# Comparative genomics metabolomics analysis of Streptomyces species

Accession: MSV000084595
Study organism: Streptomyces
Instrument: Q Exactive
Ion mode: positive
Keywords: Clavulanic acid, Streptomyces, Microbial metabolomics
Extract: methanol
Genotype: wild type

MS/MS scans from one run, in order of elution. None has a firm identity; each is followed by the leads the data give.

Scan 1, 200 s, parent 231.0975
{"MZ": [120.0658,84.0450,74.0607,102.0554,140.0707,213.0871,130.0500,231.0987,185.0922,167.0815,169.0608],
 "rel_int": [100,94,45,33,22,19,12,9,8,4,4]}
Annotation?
Tentatively Glu-Thr, CC(O)C(NC(=O)C(N)CCC(=O)O)C(=O)O or a related isomer (C9H16N2O6, [M+H-H2O]+).
Peaks:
  m/z 74.0607 C3H8NO+ (loss of C6H7NO4)
  m/z 84.0450 C4H6NO+ (loss of C5H9NO4)
  m/z 102.0554 C4H8NO2+ (loss of C5H7NO3)
  m/z 120.0658 C4H10NO3+ (loss of C5H5NO2)
  m/z 130.0500 C5H8NO3+ (loss of C4H7NO2)
  m/z 140.0707 C7H10NO2+ (loss of C2H5NO3)
  m/z 167.0815 C8H11N2O2+ (loss of CH2O2 + H2O)
  m/z 185.0922 C8H13N2O3+ (loss of CH2O2)
  m/z 213.0871 C9H13N2O4+ (loss of H2O)
  m/z 231.0987 precursor
Chance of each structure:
  CC(O)C(NC(=O)C1CCC(=O)N1)C(=O)O as [M+H]+ (0.25)
  Glu-Thr, CC(O)C(NC(=O)C(N)CCC(=O)O)C(=O)O as [M+H-H2O]+ (0.20)
  gamma-glutamylthreonine, CC(O)C(NC(=O)CCC(N)C(=O)O)C(=O)O as [M+H-H2O]+ (0.04)
  none of these (0.51)

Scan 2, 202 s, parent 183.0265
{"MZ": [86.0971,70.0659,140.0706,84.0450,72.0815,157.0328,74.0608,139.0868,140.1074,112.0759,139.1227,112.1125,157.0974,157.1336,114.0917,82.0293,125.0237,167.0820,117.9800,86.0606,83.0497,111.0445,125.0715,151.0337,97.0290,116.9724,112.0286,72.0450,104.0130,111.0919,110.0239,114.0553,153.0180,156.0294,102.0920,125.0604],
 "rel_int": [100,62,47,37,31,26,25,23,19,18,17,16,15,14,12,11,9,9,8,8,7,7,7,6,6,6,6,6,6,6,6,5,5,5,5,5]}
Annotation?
Fragments with one fitting formula: 111.0445 C6H7O2+, 110.0239 C5H4NO2+, 97.0290 C5H5O2+, 83.0497 C5H7O+. No confident formula. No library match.

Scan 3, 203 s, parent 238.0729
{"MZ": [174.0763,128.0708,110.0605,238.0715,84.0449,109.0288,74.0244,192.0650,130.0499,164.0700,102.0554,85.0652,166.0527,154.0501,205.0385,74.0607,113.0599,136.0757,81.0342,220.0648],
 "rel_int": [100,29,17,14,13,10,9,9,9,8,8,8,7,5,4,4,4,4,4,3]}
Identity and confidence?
Composition C11H12NO5+; not identified further.

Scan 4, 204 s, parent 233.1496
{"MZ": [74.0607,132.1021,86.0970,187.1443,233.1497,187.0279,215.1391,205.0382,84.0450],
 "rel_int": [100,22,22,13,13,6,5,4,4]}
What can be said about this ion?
Likely formula C10H20N2O4 ([M+H]+, ion C10H21N2O4+). Class: Carboxylic acids and derivatives.
Peaks:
  m/z 74.0607 C3H8NO+ (loss of C7H13NO3)
  m/z 86.0970 C5H12N+ (loss of C5H9NO4)
  m/z 132.1021 C6H14NO2+ (loss of C4H7NO2)
  m/z 187.1443 C9H19N2O2+ (loss of CH2O2)
  m/z 215.1391 C10H19N2O3+ (loss of H2O)
  m/z 233.1497 precursor
Chance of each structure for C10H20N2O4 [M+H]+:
  Threonylleucine, CC(C)CC(NC(=O)C(N)C(C)O)C(=O)O (0.30)
  Thr-Ile, CCC(C)C(NC(=O)C(N)C(C)O)C(=O)O (0.10)
  none of these (0.60)

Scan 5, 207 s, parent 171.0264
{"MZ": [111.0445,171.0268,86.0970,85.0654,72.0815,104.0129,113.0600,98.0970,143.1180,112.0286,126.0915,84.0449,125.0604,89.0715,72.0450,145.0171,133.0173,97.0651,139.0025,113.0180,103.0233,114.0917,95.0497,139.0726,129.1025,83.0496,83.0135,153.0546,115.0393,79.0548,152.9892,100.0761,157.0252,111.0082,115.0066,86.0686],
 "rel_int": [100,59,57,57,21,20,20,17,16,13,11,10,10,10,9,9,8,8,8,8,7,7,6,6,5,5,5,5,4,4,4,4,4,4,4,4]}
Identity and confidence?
No confident formula. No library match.

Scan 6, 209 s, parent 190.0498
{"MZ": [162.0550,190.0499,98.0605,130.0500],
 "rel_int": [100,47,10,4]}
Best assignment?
[M+H]+ of C10H7NO3, probably Kynurenic acid, O=C(O)c1cc(=O)c2ccccc2[nH]1.
Peaks:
  m/z 162.0550 C9H8NO2+ (loss of CO)
  m/z 190.0499 precursor
Chance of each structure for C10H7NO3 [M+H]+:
  Kynurenic acid, O=C(O)c1cc(=O)c2ccccc2[nH]1 (0.79)
  8-hydroxy-2-quinolinecarboxylic acid, O=C(O)c1ccc2cccc(O)c2n1 (0.03)
  none of these (0.18)

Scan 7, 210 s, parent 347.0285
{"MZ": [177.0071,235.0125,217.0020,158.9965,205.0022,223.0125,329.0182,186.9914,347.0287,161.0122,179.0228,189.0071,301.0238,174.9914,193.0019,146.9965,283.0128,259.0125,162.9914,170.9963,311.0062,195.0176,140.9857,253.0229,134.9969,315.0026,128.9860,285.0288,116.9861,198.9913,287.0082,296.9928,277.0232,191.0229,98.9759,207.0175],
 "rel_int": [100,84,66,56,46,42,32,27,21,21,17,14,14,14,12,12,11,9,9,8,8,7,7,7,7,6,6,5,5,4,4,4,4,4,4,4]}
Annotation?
Likely metal adduct ion.

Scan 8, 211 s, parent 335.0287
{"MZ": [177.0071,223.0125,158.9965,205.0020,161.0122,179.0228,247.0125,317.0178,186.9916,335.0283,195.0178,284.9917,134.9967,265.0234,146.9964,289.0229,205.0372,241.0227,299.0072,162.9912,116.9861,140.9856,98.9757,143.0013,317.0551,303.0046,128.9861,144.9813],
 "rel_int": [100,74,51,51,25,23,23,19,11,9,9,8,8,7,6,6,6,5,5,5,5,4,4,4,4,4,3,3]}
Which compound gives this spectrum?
Likely metal adduct ion.

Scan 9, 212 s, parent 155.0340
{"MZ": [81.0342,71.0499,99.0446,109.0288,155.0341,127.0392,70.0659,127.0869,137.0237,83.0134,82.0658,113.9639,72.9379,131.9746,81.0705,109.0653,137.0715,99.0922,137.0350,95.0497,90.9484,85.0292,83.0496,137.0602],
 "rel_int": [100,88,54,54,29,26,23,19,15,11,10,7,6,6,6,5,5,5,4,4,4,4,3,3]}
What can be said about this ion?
Neutral losses: H2O to 137.0237, CO to 127.0392, CH2O2 to 109.0288, C2H2O3 to 81.0342. Fragments with one fitting formula: 127.0392 C6H7O3+, 109.0288 C6H5O2+, 99.0446 C5H7O2+, 83.0134 C4H3O2+, 81.0342 C5H5O+. No confident formula. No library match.

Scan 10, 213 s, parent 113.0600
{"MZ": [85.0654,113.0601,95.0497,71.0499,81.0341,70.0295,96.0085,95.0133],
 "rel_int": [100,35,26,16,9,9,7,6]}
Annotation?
Likely formula C6H8O2 ([M+H]+, ion C6H9O2+).
Peaks:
  m/z 71.0499 C4H7O+ (loss of C2H2O)
  m/z 81.0341 C5H5O+ (loss of CH4O)
  m/z 85.0654 C5H9O+ (loss of CO)
  m/z 95.0497 C6H7O+ (loss of H2O)
  m/z 113.0601 precursor

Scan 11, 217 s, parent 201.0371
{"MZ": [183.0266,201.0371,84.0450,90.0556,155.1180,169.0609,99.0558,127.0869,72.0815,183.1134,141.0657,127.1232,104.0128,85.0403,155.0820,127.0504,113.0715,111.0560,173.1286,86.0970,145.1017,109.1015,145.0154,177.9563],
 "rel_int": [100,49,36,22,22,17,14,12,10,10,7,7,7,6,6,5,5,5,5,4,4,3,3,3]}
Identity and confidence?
Best ion formula, uncertain: C6H10NaO6+. Another ion of the same compound would help confirm this.

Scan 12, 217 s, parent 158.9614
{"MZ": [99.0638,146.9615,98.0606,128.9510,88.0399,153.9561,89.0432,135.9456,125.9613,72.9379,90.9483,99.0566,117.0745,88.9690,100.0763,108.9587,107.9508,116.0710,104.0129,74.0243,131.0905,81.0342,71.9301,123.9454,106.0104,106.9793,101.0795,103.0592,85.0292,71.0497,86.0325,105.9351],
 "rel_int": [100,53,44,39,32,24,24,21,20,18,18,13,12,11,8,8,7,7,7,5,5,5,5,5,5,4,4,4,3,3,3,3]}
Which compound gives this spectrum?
Likely inorganic or metal-containing ion. A better scan would help confirm this.

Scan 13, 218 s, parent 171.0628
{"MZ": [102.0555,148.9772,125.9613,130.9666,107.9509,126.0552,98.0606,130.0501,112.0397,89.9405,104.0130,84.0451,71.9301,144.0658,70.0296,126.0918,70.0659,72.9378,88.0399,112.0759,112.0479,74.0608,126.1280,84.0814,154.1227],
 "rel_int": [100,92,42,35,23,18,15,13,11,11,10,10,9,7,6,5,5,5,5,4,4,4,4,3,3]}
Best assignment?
Best ion formula, uncertain: C6H12NaO4+. A better scan would help confirm this. Some main peaks are unassigned, so the spectrum may be mixed.

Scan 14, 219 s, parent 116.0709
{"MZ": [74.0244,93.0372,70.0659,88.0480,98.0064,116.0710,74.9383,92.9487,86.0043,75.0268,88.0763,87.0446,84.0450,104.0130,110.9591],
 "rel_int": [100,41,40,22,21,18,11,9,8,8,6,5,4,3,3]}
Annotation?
Likely formula C5H9NO2 ([M+H]+, ion C5H10NO2+).
Peaks:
  m/z 70.0659 C4H8N+ (loss of CH2O2)
  m/z 74.0244 C2H4NO2+ (loss of C3H6)
  m/z 87.0446 C4H7O2+ (loss of CH3N)
  m/z 88.0763 C4H10NO+ (loss of CO)
  m/z 116.0710 precursor

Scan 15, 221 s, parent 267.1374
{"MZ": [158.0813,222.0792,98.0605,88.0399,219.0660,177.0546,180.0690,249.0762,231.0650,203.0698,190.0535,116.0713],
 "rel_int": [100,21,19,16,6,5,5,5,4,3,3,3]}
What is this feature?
Neutral losses: C2H7N to 222.0792. Tentative formulas, best first: C10H23N2O4S+ (score 0.57, explains 65%). Top candidate: [M+H]+ of C10H22N2O4S. Assuming C10H23N2O4S+: main product ions: 222.0792 C8H16NO4S+, 180.0690 C6H14NO3S+, 158.0813 C7H12NO3+, 98.0605 C5H8NO+, 88.0399 C3H6NO2+. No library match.
